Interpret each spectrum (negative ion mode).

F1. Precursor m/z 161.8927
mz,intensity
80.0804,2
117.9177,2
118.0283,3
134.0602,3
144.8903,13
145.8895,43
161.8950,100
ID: Reads as inorganic or metal-containing ion. The spectrum may be mixed. It comes off at 5.8 min. Energy setting: 40.

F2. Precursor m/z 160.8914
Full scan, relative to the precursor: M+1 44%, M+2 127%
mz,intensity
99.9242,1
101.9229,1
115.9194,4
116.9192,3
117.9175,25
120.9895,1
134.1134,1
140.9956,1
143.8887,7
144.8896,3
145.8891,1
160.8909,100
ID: Reads as inorganic or metal-containing ion. It comes off at 5.5 min. Energy setting: 40.

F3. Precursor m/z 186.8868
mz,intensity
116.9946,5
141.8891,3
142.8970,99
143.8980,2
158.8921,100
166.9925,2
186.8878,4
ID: Reads as inorganic or metal-containing ion. It comes off at 5.8 min. Energy setting: 40.

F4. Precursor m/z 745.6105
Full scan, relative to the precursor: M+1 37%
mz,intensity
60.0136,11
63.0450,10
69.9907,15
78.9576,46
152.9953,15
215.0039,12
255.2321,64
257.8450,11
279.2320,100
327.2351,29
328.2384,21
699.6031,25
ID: Precursor loses CH2O2 to 699.6031. No confident formula. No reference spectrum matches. It comes off at 5.8 min. Energy setting: 40.

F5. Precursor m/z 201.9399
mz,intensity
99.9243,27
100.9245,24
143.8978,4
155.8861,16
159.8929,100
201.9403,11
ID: Reads as inorganic or metal-containing ion. It comes off at 5.6 min. Energy setting: 40.

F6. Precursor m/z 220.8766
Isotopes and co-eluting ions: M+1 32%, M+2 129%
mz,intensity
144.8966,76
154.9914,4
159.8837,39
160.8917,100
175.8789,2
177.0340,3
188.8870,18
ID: Reads as inorganic or metal-containing ion. It comes off at 5.8 min. Energy setting: 40.

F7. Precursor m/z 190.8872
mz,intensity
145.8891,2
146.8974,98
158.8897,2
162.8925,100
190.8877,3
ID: Reads as inorganic or metal-containing ion. It comes off at 5.8 min. Energy setting: 40.

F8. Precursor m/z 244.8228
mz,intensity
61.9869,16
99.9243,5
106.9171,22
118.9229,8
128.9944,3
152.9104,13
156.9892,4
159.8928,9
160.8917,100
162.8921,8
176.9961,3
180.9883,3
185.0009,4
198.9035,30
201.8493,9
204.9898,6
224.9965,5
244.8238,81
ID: Reads as inorganic or metal-containing ion. The spectrum may be mixed. It comes off at 5.6 min. Energy setting: 40.

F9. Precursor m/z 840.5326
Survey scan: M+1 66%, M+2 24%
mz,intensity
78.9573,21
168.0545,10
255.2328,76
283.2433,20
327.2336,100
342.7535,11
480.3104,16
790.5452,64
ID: Fragment formulas: 327.2336 C22H31O2-, 283.2433 C21H31-, 255.2328 C16H31O2-. Ion formula probably C46H80ClNO8P-. It comes off at 5.8 min. Energy setting: 40.

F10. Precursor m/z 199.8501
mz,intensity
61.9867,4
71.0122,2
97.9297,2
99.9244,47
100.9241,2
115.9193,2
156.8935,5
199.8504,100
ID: Reads as inorganic or metal-containing ion. It comes off at 5.7 min. Energy setting: 40.

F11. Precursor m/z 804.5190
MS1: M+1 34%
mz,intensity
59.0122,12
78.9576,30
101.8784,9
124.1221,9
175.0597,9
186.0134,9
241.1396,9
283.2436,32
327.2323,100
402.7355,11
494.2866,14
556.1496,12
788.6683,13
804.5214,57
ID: A weak lead: PE O-38:8, C43H72NO7P, [M+CH3COO]-. Another ion of the same compound would help confirm this. It comes off at 5.8 min. Energy setting: 40.

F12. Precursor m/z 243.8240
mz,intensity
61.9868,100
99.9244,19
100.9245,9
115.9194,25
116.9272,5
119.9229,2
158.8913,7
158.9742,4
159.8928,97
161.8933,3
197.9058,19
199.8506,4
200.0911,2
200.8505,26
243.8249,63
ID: Reads as inorganic or metal-containing ion. The spectrum may be mixed. It comes off at 5.6 min. Energy setting: 40.

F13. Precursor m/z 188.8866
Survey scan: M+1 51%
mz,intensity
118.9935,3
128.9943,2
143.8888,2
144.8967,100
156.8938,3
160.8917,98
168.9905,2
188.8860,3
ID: Reads as inorganic or metal-containing ion. It comes off at 5.7 min. Energy setting: 40.

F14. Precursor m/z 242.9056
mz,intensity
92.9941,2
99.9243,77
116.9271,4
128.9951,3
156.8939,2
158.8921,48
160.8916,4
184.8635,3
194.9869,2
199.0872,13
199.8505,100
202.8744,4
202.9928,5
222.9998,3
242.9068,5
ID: Reads as inorganic or metal-containing ion. The spectrum may be mixed. It comes off at 5.7 min. Energy setting: 40.

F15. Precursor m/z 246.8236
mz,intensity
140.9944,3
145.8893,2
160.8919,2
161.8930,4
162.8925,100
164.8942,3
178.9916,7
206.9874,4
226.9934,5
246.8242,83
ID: Reads as inorganic or metal-containing ion. It comes off at 5.7 min. Energy setting: 40.

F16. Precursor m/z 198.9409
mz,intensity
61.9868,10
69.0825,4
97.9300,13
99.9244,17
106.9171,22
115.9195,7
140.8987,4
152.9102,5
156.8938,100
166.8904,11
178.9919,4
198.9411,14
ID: Reads as inorganic or metal-containing ion. It comes off at 5.7 min. Energy setting: 40.

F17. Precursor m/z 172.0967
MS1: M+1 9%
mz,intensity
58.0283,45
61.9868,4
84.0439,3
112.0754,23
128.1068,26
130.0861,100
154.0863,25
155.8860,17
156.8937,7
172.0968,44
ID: Precursor loses H2O to 154.0863, C2H2O to 130.0861, CO2 to 128.1068, C2H4O2 to 112.0754. Ion formula probably C8H14NO3-. It comes off at 5.6 min. Energy setting: 40.

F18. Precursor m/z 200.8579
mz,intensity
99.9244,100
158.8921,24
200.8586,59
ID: Reads as inorganic or metal-containing ion. It comes off at 5.6 min. Energy setting: 40.

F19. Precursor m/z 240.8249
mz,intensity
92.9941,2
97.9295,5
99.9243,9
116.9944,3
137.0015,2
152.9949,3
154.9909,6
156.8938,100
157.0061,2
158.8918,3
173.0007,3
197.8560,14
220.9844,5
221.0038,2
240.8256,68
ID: Reads as inorganic or metal-containing ion. It comes off at 5.7 min. Energy setting: 40.

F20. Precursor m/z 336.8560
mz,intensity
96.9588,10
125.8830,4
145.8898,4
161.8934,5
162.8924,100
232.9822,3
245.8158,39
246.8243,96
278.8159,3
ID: Reads as inorganic or metal-containing ion. It comes off at 5.7 min. Energy setting: 40.

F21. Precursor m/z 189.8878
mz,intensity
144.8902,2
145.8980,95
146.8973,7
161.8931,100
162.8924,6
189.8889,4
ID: Reads as inorganic or metal-containing ion. It comes off at 5.8 min. Energy setting: 40.

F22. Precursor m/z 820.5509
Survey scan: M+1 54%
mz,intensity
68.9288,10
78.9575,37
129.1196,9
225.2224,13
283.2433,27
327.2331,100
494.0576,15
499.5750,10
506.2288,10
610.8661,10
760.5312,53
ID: Fragments: 327.2331 C22H31O2-, 283.2433 C21H31-, 225.2224 C15H29O-. Likely formula C45H78NO7P ([M+HCOO]-, ion C46H79NO9P-). It comes off at 5.8 min. Energy setting: 40.

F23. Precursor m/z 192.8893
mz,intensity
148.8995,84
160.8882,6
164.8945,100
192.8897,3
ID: Reads as inorganic or metal-containing ion. It comes off at 5.8 min. Energy setting: 40.

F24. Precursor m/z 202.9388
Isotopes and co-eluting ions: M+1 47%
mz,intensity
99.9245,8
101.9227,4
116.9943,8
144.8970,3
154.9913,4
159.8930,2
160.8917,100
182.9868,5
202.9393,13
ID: Reads as inorganic or metal-containing ion. It comes off at 5.6 min. Energy setting: 40.

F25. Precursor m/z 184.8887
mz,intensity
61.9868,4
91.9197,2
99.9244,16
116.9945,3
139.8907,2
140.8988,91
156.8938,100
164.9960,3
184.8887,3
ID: Reads as inorganic or metal-containing ion. It comes off at 5.7 min. Energy setting: 40.

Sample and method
Organism or sample type: Mus musculus
MS platform: Thermo Q Exactive Plus Orbitrap
Method: negative ion mode, reversed phase C18
Genotype: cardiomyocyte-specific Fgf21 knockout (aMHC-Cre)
Material: heart
Time: 8 weeks post-surgery
Treatment: transverse aortic constriction
Run details: sample source: Heart
Project: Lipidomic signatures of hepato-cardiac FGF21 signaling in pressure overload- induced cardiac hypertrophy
